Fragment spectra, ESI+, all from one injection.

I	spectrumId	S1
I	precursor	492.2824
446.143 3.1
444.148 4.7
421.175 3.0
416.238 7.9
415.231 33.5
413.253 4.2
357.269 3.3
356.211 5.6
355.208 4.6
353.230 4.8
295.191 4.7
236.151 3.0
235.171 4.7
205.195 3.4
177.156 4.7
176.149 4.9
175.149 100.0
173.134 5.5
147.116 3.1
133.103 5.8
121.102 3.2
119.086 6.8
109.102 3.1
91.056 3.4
The ion is C23H42NO10+. A better scan would help confirm this. Eluted at 326 s.

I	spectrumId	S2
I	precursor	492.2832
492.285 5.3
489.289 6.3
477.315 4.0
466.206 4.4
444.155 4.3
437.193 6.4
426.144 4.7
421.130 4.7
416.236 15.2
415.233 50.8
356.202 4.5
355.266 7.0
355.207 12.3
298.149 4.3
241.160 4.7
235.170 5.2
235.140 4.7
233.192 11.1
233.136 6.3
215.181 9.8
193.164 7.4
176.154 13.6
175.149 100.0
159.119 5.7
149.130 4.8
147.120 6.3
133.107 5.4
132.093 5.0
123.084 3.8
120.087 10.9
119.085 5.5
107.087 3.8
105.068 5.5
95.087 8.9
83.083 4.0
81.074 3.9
Ion formula probably C23H42NO10+. A better scan would help confirm this. Eluted at 326 s.

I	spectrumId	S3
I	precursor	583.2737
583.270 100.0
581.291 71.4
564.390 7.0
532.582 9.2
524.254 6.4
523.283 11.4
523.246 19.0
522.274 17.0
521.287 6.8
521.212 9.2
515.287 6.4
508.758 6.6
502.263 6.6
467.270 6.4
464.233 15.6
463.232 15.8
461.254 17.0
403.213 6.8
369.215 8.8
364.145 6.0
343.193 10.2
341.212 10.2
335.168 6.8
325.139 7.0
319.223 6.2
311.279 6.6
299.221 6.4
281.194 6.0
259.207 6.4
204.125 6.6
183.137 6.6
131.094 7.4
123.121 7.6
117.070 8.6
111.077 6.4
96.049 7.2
Ion formula probably C27H44NaO12+. A better scan would help confirm this. Eluted at 331 s.

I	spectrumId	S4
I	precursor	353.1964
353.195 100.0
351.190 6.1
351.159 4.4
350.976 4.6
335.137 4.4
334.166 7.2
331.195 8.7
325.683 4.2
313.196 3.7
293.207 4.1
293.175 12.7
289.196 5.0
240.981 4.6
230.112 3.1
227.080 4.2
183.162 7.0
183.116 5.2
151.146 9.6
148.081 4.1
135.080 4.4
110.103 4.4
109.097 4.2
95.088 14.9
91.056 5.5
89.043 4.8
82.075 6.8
Ion formula probably C19H29O6+. A better scan would help confirm this. Eluted at 333 s.

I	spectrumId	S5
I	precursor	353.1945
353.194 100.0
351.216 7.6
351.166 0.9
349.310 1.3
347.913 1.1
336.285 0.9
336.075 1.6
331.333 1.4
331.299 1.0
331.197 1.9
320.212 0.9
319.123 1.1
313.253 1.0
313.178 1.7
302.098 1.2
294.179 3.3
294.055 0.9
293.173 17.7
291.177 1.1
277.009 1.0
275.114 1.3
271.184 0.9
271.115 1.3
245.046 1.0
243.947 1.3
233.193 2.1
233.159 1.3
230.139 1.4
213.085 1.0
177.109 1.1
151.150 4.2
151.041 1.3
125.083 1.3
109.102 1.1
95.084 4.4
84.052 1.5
The ion is C17H30NaO6+. A better scan would help confirm this. Eluted at 334 s.

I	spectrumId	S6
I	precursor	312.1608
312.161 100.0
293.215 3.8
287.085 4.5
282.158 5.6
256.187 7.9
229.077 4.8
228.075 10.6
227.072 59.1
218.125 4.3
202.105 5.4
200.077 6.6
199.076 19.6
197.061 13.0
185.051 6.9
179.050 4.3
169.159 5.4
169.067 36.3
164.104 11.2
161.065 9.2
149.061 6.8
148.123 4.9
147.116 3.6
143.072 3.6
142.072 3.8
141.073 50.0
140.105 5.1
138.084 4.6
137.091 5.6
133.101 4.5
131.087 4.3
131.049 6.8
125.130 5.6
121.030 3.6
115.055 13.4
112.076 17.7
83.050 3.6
The ion is C19H22NO3+. A better scan would help confirm this. Eluted at 326 s.

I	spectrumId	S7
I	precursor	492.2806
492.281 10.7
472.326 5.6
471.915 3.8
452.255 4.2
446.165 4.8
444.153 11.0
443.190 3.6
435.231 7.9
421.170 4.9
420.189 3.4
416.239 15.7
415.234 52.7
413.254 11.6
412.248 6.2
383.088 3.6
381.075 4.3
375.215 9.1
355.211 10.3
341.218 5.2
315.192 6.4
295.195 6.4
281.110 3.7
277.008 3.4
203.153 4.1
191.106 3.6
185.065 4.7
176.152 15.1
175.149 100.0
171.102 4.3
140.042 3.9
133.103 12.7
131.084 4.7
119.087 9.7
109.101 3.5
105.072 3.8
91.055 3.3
The ion is C23H42NO10+. A better scan would help confirm this. Eluted at 328 s.

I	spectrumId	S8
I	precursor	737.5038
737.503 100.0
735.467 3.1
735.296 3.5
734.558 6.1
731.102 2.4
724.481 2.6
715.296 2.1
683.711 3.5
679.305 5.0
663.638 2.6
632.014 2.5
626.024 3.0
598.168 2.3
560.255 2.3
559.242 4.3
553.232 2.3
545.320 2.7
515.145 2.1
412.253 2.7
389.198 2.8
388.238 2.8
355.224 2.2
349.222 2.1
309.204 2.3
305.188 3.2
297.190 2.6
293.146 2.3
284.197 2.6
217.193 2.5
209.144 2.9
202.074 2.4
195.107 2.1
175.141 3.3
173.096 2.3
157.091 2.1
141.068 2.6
The ion is C36H74NaO13+. Another ion of the same compound would help confirm this. Eluted at 333 s.

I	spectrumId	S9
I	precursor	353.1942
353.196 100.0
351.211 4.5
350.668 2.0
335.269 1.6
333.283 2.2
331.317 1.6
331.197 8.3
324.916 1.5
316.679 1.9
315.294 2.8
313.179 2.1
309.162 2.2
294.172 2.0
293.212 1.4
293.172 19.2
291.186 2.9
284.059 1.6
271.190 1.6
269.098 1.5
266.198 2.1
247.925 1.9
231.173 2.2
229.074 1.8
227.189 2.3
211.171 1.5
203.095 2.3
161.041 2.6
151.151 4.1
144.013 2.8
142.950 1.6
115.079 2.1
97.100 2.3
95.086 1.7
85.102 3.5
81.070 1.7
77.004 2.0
Precursor loses C2H4O2 to 293.172. By mass alone: 97.100 C7H13+, 95.086 C7H11+, 81.070 C6H9+. No confident formula. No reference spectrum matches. Eluted at 333 s.

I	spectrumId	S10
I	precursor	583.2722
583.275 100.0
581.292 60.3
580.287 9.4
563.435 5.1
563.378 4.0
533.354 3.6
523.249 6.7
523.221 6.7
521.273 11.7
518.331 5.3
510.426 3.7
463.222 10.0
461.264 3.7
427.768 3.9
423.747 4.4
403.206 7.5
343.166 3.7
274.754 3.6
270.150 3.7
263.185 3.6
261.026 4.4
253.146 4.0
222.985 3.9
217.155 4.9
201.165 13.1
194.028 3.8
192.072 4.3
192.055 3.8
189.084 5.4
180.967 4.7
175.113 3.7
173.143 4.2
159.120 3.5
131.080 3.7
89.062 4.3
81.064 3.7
Ion formula probably C27H44NaO12+. A better scan would help confirm this. Eluted at 329 s.

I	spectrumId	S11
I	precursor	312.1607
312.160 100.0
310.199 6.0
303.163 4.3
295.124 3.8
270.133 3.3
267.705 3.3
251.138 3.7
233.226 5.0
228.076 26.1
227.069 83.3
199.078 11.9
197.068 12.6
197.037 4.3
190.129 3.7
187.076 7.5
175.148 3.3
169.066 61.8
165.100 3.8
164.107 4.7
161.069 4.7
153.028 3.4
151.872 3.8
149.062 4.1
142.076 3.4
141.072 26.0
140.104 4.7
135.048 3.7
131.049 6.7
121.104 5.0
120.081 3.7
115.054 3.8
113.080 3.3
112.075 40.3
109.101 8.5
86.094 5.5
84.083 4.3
Tentatively Piperettine, O=C(C=CC=CC=Cc1ccc2c(c1)OCO2)N1CCCCC1 (C19H21NO3, [M+H]+). Likely class: Benzodioxoles. A better scan would help confirm this. Eluted at 327 s.
Assigned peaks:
  312.160: C19H22NO3+ precursor
  228.076: C14H12O3+•
  227.069: C14H11O3+ loss of C5H11N
  164.107: C10H14NO+
  131.049: C9H7O+
  120.081: C8H10N+
  115.054: C9H7+
  112.075: C6H10NO+
  109.101: C8H13+
Ranked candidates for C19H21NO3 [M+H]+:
  Piperettine, O=C(C=CC=CC=Cc1ccc2c(c1)OCO2)N1CCCCC1: 0.58
  other: 0.42

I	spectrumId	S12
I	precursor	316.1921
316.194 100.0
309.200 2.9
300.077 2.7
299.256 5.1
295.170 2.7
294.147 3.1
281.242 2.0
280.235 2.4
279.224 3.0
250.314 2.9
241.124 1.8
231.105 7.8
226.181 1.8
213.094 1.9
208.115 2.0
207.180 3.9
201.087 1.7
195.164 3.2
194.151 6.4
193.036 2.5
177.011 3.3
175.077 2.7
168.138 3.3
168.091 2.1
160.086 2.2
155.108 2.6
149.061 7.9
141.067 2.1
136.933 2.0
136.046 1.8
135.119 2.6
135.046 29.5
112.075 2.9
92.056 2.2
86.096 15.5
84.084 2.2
By mass alone: 86.096 C5H12N+. Commonly read as 86.096 (leucine or isoleucine immonium), though other structures fit. No confident formula. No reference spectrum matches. Eluted at 333 s.

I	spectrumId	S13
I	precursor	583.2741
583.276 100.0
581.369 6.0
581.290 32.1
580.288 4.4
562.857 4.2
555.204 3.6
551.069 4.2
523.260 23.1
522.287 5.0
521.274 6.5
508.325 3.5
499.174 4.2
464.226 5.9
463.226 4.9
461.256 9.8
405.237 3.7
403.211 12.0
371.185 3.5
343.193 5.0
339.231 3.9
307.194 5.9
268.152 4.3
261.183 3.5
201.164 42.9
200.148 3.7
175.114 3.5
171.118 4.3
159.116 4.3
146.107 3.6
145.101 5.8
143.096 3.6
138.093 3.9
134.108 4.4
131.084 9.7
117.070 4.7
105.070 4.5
Precursor loses C6H12O6 to 403.211. By mass alone: 159.116 C12H15+, 145.101 C11H13+, 117.070 C9H9+, 105.070 C8H9+. No confident formula. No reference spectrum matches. Eluted at 336 s.

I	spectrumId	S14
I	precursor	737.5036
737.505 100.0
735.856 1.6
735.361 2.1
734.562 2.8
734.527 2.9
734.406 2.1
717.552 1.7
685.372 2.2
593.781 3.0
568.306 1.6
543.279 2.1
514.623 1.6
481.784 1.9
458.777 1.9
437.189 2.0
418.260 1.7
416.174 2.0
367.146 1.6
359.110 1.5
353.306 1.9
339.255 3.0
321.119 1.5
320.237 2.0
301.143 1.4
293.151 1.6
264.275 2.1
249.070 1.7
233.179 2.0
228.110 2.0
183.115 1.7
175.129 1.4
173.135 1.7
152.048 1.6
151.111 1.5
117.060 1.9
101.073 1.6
Ion formula probably C36H74NaO13+. Another ion of the same compound would help confirm this. Eluted at 335 s.

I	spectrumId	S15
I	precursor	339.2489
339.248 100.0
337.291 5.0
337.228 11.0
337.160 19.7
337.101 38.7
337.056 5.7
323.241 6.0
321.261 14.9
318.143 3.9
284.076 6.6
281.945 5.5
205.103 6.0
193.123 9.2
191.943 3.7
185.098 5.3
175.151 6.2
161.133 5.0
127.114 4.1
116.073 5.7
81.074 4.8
Ion formula probably C18H36NaO4+. A better scan would help confirm this. Eluted at 328 s.

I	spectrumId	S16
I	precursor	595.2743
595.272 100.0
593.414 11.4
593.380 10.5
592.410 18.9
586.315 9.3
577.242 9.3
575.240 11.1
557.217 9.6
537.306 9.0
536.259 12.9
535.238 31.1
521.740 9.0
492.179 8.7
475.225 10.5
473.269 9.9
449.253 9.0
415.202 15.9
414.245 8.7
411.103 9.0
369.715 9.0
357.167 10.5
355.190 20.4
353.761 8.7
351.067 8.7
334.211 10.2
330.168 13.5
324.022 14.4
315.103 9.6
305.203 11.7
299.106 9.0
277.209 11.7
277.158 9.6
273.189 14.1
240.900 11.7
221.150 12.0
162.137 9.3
Ion formula probably C28H44NaO12+. A better scan would help confirm this. Eluted at 332 s.

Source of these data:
Sample origin: Homo sapiens
Acquired on: maXis
Study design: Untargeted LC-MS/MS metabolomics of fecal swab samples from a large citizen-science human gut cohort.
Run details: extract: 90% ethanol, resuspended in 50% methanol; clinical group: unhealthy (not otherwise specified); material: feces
Data set: AmericanGut3K dataset
